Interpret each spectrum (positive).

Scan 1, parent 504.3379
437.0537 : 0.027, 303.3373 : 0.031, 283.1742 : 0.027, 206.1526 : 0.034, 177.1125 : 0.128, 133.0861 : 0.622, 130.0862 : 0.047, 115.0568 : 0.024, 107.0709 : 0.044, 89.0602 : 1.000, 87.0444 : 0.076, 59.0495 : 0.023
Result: Fragment formulas: 133.0861 C6H13O3+, 89.0602 C4H9O2+. Tentatively CCOCCOCCOCCOCCOCCOCCOCCOCCOCCOCCO (C22H46O11, [M+NH4]+). Class: Organooxygen compounds. tR 200 s.
Chance of each structure for C22H46O11 [M+NH4]+: 0.62 CCOCCOCCOCCOCCOCCOCCOCCOCCOCCOCCO; 0.03 OCCOCCOCCOCCOCCCCOCCOCCOCCOCCOCCO; 0.35 none of these

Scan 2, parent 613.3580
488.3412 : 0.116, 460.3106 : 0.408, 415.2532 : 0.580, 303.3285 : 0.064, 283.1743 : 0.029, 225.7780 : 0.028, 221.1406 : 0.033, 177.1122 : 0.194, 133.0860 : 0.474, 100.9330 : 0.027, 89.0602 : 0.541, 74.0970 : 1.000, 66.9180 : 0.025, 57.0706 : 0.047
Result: Fragments with one fitting formula: 133.0860 C6H13O3+, 89.0602 C4H9O2+. tR 203 s.

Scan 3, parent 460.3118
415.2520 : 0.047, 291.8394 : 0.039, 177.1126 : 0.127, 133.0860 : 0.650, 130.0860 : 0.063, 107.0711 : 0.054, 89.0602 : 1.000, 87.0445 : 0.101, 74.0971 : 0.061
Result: Best ion formula, uncertain: C20H46NO10+. tR 204 s.
Chance of each structure for C20H42O10 [M+NH4]+: 0.10 CC(C)(C)OOCCOCCOCCOCCOCCOCCOCCOCCO (in silico); 0.04 PEG-10EO, CCOCCOCCOCCOCCOCCOCCOCCOCCOCCO; 0.86 none of these

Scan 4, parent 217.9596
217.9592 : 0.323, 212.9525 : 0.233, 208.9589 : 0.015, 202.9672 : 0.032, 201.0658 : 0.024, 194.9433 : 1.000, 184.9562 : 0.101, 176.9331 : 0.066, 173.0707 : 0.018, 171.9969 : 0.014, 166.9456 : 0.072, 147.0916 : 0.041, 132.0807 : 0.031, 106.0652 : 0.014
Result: Reads as inorganic or metal-containing ion. tR 207 s.

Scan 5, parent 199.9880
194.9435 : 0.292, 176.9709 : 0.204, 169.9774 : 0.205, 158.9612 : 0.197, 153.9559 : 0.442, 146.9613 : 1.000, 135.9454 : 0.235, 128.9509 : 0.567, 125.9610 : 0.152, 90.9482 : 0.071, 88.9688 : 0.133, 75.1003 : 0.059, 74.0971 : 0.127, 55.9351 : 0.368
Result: Reads as inorganic or metal-containing ion. tR 207 s.

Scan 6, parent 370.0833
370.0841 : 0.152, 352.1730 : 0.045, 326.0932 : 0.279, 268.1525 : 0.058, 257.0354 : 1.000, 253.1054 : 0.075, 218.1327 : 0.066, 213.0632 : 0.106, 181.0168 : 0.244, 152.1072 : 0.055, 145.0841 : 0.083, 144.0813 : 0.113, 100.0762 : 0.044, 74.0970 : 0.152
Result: Precursor loses CO2 to 326.0932. Fragments: 326.0932 C15H17N3NaO2S+, 257.0354 C11H10N2NaO2S+. Likely formula C16H17N3O4S ([M+Na]+, ion C16H17N3NaO4S+). tR 209 s.
Chance of each structure for C16H17N3O4S [M+Na]+: 0.07 CC1=C(C(=O)O)NC(C2NC(=O)C(c3ccccc3)NC2=O)SC1; 0.05 CC1=C(C(=O)O)N2C(=O)C(NC(=O)CNc3ccccc3)C2SC1; 0.88 none of these

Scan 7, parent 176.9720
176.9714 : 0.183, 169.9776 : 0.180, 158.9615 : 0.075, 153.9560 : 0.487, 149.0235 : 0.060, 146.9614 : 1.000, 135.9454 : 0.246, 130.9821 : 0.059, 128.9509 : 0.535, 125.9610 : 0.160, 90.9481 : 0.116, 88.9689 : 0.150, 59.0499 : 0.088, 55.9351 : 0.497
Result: Reads as inorganic or metal-containing ion. tR 211 s.

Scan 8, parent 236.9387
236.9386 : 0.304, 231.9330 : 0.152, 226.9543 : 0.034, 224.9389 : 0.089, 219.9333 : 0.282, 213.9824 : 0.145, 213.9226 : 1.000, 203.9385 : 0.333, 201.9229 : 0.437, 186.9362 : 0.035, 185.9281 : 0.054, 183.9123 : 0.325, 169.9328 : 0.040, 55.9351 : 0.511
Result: Reads as inorganic or metal-containing ion. tR 215 s.

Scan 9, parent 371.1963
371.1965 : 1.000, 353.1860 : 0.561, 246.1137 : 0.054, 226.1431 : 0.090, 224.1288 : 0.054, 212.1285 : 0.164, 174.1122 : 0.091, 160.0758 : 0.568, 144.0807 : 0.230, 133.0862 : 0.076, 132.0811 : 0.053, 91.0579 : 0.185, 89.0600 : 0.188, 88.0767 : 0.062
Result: Precursor loses H2O to 353.1860. Fragment formulas: 353.1860 C21H25N2O3+, 226.1431 C12H20NO3+, 212.1285 C11H18NO3+, 174.1122 C8H16NO3+, 160.0758 C10H10NO+, 144.0807 C10H10N+. Likely formula C21H26N2O4 ([M+H]+, ion C21H27N2O4+). tR 217 s.
Chance of each structure for C21H26N2O4 [M+H]+: 0.25 COC(=O)C1C(O)CCC2CN3CCC4(O)C(=Nc5ccccc54)C3CC21; 0.18 CCC1CN2CCC3(O)C(=Nc4ccccc43)C2CC1C(=COC)C(=O)O; 0.03 COC(=O)C1COC(C)C2CN3CCC4(O)C(=Nc5ccccc54)C3CC12 (in silico); 0.54 none of these

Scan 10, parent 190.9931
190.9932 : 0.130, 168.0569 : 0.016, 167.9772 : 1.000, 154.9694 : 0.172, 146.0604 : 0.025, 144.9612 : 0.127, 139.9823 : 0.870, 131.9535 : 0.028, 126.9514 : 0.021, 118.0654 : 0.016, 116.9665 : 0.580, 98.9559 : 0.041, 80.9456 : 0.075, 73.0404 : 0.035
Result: Reads as inorganic or metal-containing ion. tR 219 s.

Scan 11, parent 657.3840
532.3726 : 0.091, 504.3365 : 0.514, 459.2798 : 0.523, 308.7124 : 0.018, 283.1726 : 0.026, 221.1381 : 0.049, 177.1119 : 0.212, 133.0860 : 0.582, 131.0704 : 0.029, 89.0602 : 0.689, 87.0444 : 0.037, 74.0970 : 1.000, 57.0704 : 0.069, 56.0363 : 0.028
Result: Fragments with one fitting formula: 133.0860 C6H13O3+, 89.0602 C4H9O2+, 57.0704 C4H9+. tR 219 s.

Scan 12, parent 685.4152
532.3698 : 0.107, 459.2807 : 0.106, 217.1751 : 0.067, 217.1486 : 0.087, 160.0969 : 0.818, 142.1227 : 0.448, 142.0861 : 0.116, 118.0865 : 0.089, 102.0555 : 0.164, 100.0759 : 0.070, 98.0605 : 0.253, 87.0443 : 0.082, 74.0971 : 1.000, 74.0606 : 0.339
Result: Fragments with one fitting formula: 160.0969 C7H14NO3+, 142.1227 C8H16NO+, 102.0555 C4H8NO2+, 98.0605 C5H8NO+, 74.0606 C3H8NO+. tR 221 s.

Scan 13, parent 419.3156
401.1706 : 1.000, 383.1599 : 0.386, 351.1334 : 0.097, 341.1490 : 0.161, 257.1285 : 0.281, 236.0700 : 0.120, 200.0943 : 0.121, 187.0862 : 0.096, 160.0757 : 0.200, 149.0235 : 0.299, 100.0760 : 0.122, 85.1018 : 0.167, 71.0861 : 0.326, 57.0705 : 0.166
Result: Fragments: 149.0235 C8H5O3+, 85.1018 C6H13+, 71.0861 C5H11+, 57.0705 C4H9+. Likely formula C26H42O4 ([M+H]+, ion C26H43O4+). Some main peaks are unassigned, so the spectrum may be mixed. tR 224 s.

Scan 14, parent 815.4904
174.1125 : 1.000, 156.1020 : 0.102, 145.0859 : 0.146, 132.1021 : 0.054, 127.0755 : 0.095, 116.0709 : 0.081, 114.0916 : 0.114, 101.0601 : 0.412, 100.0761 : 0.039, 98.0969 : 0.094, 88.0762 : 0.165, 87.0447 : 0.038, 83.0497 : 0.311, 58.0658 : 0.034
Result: Peaks explained: 174.1125 C8H16NO3+, 101.0601 C5H9O2+, 83.0497 C5H7O+. Tentatively COC1C(O)CC(=O)OC(C)CC=CC=CC(OC2CCC(N)C(C)O2)C(C)CC(CC=O)C1OC1OC(C)C(OC2CC(C)(O)C(O)C(C)O2)C(N(C)C)C1O (C41H70N2O14, [M+H]+). Class: Organooxygen compounds. tR 225 s.
Chance of each structure for C41H70N2O14 [M+H]+: 0.60 COC1C(O)CC(=O)OC(C)CC=CC=CC(OC2CCC(N)C(C)O2)C(C)CC(CC=O)C1OC1OC(C)C(OC2CC(C)(O)C(O)C(C)O2)C(N(C)C)C1O; 0.40 none of these

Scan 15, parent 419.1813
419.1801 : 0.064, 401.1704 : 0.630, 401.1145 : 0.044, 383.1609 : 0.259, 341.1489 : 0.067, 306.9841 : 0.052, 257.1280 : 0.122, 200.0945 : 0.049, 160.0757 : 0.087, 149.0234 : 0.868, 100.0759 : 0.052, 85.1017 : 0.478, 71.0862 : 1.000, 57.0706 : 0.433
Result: Precursor loses H2O to 401.1704, 2 H2O to 383.1609, C6H10O5 to 257.1280. Composition C21H27N2O7+; not identified further. This scan alone may not settle the call. tR 226 s.

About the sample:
MS platform: Q Exactive HF
Study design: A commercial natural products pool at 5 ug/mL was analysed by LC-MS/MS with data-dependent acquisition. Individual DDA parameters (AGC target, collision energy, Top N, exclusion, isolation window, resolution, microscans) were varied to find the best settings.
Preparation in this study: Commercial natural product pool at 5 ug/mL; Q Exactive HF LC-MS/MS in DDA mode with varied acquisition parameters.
Method: DDA, AGC target 1E6
Dose: 5 ug/mL
Material: commercial natural products pool
Dataset: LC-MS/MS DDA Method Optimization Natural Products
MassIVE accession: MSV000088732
